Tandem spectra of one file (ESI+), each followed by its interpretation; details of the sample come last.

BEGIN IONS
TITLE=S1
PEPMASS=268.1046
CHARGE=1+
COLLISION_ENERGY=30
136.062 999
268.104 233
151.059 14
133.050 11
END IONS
Likely Adenosine, Nc1ncnc2c1ncn2C1OC(CO)C(O)C1O (C10H13N5O4, [M+H]+). (p = 0.73). Elutes at 284 s.
Possible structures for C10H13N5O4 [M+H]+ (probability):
Adenosine, Nc1ncnc2c1ncn2C1OC(CO)C(O)C1O: 0.73
not listed: 0.27
Peak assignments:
m/z 268.104 C10H14N5O4+ precursor
m/z 136.062 C5H6N5+ protonated adenine

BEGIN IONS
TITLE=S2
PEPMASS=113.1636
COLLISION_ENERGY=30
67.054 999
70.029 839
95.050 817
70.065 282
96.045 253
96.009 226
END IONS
No annotation. Elutes at 289 s.

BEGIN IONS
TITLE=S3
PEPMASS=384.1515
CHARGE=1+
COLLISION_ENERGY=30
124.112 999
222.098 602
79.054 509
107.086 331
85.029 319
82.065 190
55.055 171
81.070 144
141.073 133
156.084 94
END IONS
Tentatively CSCCCCCCCC(=NO)SC1OC(CO)C(O)C(O)C1O (C15H29NO6S2, [M+H]+). (p = 0.50). Elutes at 285 s.
Possible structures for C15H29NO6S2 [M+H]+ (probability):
CSCCCCCCCC(=NO)SC1OC(CO)C(O)C(O)C1O: 0.50
not listed: 0.50
Peak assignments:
m/z 222.098 C9H20NOS2+
m/z 156.084 C8H14NS+
m/z 141.073 C8H13S+
m/z 124.112 C8H14N+
m/z 107.086 C8H11+
m/z 85.029 C4H5O2+
m/z 82.065 C5H8N+
m/z 81.070 C6H9+
m/z 79.054 C6H7+
m/z 55.055 C4H7+

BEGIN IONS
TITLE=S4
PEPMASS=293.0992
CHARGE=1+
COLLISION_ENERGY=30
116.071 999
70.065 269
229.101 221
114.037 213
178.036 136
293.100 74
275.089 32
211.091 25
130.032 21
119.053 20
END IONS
Ion C11H21N2O3S2+, likely [M+H]+ of C11H20N2O3S2; structure open. Class: Carboxylic acids and derivatives. (p = 0.86). Elutes at 284 s.
Peak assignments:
m/z 293.100 C11H21N2O3S2+ precursor
m/z 229.101 C10H17N2O2S+ (CH4OS lost)
m/z 178.036 C6H12NOS2+
m/z 116.071 C5H10NO2+
m/z 114.037 C5H8NS+
m/z 70.065 C4H8N+

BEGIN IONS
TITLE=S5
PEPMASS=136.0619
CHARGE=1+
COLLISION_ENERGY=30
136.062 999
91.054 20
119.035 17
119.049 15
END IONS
Ion formula C5H6N5+; adduct and structure open. May be an in-source fragment. Elutes at 286 s.

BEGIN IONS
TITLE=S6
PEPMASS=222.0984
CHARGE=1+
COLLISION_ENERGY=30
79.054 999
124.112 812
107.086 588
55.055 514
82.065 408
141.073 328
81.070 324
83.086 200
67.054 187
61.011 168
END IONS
Ion formula probably C9H20NOS2+. (p = 0.59). Elutes at 285 s.
Possible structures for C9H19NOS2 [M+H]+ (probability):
N-hydroxy-8-methylsulfanyloctanethioamide, CSCCCCCCCC(S)=NO (in silico): 0.12
not listed: 0.88
Peak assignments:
m/z 141.073 C8H13S+ (CH7NOS lost)
m/z 124.112 C8H14N+ (CH6OS2 lost)
m/z 107.086 C8H11+
m/z 83.086 C6H11+
m/z 82.065 C5H8N+
m/z 81.070 C6H9+
m/z 79.054 C6H7+
m/z 67.054 C5H7+
m/z 61.011 C2H5S+
m/z 55.055 C4H7+

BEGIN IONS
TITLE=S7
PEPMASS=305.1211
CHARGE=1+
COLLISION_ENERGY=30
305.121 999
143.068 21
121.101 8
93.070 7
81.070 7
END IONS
Ion formula probably C11H22NaO8+. A better scan would help confirm this. (p = 0.79). Elutes at 289 s.
Peak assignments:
m/z 305.121 C11H22NaO8+ precursor
m/z 143.068 C5H12NaO3+
m/z 121.101 C9H13+
m/z 93.070 C7H9+
m/z 81.070 C6H9+

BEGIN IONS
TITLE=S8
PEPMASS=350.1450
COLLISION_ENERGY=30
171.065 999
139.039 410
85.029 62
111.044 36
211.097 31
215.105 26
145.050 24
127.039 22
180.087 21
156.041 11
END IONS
[M+NH4]+ of C14H20O9; a weak lead is COc1ccc(O)c(OC2OC(CO)C(O)C(O)C2O)c1OC or something close to it. Class: Organooxygen compounds. (p = 0.51). Elutes at 289 s.
Possible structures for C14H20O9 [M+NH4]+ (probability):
Koaburaside, COc1cc(OC2OC(CO)C(O)C(O)C2O)cc(OC)c1O: 0.23
Leonuriside A, COc1cc(O)cc(OC)c1OC1OC(CO)C(O)C(O)C1O: 0.10
COc1ccc(O)c(OC2OC(CO)C(O)C(O)C2O)c1OC: 0.05
not listed: 0.62
Peak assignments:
m/z 171.065 C8H11O4+
m/z 139.039 C7H7O3+
m/z 85.029 C4H5O2+

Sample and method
Species: Arabidopsis thaliana
Instrument: Thermo Q Exactive HF hybrid Orbitrap
Method: HILIC amide, positive mode
Material: plant tissue
Project: Arabidopsis Nit1 knockout metabolomics
